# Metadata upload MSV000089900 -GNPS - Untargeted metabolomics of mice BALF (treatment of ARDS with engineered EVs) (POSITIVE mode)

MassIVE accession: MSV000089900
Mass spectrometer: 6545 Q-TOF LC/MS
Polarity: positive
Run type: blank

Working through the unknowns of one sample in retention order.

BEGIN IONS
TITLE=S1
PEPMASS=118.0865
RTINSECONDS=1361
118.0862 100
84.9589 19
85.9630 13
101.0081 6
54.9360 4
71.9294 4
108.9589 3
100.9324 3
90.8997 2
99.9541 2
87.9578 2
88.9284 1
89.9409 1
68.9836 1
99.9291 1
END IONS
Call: Best ion formula, uncertain: C5H12NO2+.

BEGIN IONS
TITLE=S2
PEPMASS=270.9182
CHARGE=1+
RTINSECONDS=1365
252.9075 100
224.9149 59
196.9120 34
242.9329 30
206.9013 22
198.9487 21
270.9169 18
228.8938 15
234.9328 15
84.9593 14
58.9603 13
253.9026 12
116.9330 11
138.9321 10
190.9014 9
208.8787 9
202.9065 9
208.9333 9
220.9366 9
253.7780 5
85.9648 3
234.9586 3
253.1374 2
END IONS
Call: Reads as inorganic or metal-containing ion.

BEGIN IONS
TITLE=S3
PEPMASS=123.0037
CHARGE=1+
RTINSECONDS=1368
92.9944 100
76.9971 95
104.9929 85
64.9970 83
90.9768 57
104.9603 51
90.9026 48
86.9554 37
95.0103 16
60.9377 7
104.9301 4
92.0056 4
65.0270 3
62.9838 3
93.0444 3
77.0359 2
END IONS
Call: Mass differences fit H2O to 104.9929, CH4O to 90.9768, CH2O2 to 76.9971.

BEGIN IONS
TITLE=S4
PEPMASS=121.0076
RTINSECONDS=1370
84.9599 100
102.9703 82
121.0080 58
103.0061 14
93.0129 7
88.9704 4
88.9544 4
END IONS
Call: Reads as inorganic or metal-containing ion.

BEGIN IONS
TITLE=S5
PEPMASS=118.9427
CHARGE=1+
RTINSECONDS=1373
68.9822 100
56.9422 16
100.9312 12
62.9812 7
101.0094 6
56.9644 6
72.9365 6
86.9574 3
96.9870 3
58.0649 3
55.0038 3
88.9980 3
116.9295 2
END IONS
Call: Reads as inorganic or metal-containing ion.

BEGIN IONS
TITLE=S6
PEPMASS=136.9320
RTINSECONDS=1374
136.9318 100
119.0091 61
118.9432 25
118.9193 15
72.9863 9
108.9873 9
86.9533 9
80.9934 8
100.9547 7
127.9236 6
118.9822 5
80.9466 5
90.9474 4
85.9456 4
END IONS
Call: Reads as inorganic or metal-containing ion.

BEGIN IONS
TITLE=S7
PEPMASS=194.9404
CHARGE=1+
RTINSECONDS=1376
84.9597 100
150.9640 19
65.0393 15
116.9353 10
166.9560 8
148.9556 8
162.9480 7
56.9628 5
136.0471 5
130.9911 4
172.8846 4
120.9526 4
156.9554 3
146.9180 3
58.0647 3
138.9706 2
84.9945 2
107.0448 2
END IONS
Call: Reads as inorganic or metal-containing ion.

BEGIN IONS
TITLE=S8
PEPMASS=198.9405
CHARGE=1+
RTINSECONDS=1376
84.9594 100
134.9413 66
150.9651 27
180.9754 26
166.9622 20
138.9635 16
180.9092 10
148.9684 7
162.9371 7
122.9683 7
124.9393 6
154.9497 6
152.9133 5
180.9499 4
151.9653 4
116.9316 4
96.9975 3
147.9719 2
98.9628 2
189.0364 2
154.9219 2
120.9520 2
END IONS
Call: Reads as inorganic or metal-containing ion.

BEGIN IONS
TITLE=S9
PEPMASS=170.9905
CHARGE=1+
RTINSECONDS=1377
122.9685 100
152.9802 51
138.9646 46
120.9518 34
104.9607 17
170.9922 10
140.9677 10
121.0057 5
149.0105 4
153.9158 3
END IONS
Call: Reads as inorganic or metal-containing ion.

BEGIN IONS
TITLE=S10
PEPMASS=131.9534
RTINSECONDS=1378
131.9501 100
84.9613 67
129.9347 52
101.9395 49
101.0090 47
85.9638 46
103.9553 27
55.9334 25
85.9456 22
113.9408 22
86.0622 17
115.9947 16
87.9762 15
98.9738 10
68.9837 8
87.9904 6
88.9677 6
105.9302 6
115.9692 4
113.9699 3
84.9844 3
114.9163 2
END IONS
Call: Reads as inorganic or metal-containing ion.

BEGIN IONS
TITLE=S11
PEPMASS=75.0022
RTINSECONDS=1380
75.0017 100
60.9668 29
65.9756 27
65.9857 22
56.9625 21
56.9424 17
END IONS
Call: Reads as inorganic or metal-containing ion.

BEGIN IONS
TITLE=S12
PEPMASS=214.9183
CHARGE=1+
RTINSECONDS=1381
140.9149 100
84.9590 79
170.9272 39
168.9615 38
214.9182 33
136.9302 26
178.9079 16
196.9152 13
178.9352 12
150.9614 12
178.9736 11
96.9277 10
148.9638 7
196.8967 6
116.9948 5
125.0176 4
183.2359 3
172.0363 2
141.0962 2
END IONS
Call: Reads as inorganic or metal-containing ion.

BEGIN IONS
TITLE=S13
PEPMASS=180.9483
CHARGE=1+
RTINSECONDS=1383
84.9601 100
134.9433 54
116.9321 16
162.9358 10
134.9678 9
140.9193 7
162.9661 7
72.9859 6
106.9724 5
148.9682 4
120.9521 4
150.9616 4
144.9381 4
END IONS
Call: Reads as inorganic or metal-containing ion.

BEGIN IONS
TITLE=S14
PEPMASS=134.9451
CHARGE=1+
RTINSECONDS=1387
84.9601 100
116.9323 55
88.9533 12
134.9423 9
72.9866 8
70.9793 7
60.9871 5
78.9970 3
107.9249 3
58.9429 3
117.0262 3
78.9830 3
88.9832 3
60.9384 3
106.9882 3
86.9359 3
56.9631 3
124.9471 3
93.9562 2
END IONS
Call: Reads as inorganic or metal-containing ion.

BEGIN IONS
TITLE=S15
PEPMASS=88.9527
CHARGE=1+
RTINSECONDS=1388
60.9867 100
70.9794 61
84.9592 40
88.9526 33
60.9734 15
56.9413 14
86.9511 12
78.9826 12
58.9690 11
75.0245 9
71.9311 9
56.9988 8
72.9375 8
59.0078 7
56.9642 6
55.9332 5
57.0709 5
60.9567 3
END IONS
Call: Reads as inorganic or metal-containing ion.

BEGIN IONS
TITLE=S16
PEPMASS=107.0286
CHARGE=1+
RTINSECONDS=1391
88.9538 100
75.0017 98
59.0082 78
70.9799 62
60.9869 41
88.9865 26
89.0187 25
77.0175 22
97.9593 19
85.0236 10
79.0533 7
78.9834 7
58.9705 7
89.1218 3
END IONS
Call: Mass differences fit H2O to 89.0187, CH2O to 77.0175, CH4O to 75.0017, C2H6O to 60.9869.

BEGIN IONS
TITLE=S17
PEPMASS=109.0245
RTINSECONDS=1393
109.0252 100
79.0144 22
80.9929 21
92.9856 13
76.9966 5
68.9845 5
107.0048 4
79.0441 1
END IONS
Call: Mass differences fit C2H4 to 80.9929, CH2O to 79.0144.

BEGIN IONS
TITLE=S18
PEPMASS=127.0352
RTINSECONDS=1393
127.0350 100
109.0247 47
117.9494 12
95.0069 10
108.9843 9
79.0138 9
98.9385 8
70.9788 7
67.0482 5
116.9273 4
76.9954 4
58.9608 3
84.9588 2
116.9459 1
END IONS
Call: Probably not a sample metabolite as such: magnesium adduct ion, MgC3H7N2O2+. This scan alone may not settle the call.

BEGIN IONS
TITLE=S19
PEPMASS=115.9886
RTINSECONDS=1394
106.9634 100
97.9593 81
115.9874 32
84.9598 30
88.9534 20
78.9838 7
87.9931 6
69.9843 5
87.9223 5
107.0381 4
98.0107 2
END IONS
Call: Reads as inorganic or metal-containing ion.
